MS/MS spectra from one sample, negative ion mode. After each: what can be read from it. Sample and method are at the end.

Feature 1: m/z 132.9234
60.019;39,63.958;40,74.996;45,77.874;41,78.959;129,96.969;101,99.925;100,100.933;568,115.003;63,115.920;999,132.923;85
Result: Reads as inorganic or metal-containing ion. RT = 3.4 min Collision energy 35.

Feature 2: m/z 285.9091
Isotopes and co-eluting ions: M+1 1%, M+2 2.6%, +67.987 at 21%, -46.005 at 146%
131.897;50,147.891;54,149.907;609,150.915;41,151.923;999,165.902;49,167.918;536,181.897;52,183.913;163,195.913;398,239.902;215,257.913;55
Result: Reads as inorganic or metal-containing ion. RT = 3.4 min Collision energy 35.

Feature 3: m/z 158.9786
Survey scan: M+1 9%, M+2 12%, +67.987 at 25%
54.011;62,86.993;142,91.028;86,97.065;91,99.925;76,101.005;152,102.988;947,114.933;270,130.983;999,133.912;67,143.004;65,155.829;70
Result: Neutral losses: CO to 130.983. No confident formula. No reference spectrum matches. RT = 3.4 min Collision energy 35.

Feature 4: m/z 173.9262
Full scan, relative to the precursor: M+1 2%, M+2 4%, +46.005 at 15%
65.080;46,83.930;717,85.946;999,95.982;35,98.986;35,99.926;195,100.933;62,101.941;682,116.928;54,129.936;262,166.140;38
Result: Reads as inorganic or metal-containing ion. RT = 3.4 min Collision energy 35.

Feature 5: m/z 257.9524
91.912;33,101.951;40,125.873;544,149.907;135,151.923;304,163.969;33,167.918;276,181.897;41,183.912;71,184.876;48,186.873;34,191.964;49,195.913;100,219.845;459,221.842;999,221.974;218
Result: Reads as inorganic or metal-containing ion. The spectrum may be mixed. RT = 3.4 min Collision energy 35.

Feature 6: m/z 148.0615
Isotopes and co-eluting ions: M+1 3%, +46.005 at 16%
70.029;642 C3H4NO- (C2H6O3 lost),87.980;176,91.027;185,120.066;999 C4H10NO3- (CO lost)
Result: Best ion formula, uncertain: C5H10NO4-. This scan alone may not settle the call. RT = 3.4 min Collision energy 35.

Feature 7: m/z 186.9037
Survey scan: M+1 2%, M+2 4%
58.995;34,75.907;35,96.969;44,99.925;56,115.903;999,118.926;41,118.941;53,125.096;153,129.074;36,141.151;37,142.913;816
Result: Reads as inorganic or metal-containing ion. RT = 3.4 min Collision energy 35.

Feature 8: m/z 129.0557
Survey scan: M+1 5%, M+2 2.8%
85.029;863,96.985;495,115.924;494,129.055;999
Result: Ion C6H9O3-, likely [M-H]- of C6H10O3; structure open. RT = 3.4 min Collision energy 35.

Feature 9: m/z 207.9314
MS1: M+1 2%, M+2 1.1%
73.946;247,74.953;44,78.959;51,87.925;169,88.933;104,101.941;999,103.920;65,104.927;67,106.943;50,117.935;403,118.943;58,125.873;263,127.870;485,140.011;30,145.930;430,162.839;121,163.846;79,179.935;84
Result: Reads as inorganic or metal-containing ion. RT = 3.5 min Collision energy 35.

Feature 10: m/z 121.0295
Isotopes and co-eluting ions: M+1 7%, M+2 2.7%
75.008;48,91.018;25,92.026;251 C6H4O-•,121.029;999 precursor
Result: Tentatively 4-hydroxybenzaldehyde, O=Cc1ccc(O)cc1 or a related isomer (C7H6O2, [M-H]-). Likely class: Organooxygen compounds. RT = 3.4 min Collision energy 35.
Chance of each structure for C7H6O2 [M-H]-: 4-hydroxybenzaldehyde, O=Cc1ccc(O)cc1, p=0.33; 3-Hydroxybenzaldehyde, O=Cc1cccc(O)c1, p=0.18; something else, p=0.49

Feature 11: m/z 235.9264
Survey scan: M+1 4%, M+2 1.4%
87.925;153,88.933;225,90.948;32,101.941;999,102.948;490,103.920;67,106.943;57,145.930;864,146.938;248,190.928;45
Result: Reads as inorganic or metal-containing ion. RT = 3.4 min Collision energy 35.

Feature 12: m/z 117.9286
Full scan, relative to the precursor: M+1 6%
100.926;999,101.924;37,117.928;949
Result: Reads as inorganic or metal-containing ion. This scan alone may not settle the call. RT = 3.4 min Collision energy 35.

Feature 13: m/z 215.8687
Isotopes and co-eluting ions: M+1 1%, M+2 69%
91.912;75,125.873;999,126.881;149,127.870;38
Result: Reads as inorganic or metal-containing ion. RT = 3.4 min Collision energy 35.

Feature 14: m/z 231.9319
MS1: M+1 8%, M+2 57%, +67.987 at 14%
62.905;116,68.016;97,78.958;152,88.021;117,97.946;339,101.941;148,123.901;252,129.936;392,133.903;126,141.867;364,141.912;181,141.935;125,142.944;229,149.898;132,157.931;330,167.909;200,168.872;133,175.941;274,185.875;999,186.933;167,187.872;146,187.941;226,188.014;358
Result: Reads as inorganic or metal-containing ion. RT = 3.5 min Collision energy 35.

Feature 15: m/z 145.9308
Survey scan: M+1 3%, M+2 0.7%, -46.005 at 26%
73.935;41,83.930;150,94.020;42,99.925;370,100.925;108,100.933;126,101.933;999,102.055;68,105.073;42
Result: Reads as inorganic or metal-containing ion. RT = 3.4 min Collision energy 35.

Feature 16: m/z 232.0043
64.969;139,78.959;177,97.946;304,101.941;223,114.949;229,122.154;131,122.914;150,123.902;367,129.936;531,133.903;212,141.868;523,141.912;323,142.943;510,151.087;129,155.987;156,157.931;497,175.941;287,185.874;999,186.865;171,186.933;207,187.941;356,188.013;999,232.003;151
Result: Reads as inorganic or metal-containing ion. The spectrum may be mixed. RT = 3.4 min Collision energy 35.

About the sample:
Source: Homo sapiens
Mass spectrometer: Thermo Fusion Tribrid Orbitrap
Treatment: after FMT-AID
Material: colon biopsy
Clinical group: ulcerative colitis
Sample: sample source: Biopsy; factor: Post-FMT; chromatography: Reversed phase; ACQUITY UPLC CSH C18 (100 x 1 mm, 1.7 um)
Study: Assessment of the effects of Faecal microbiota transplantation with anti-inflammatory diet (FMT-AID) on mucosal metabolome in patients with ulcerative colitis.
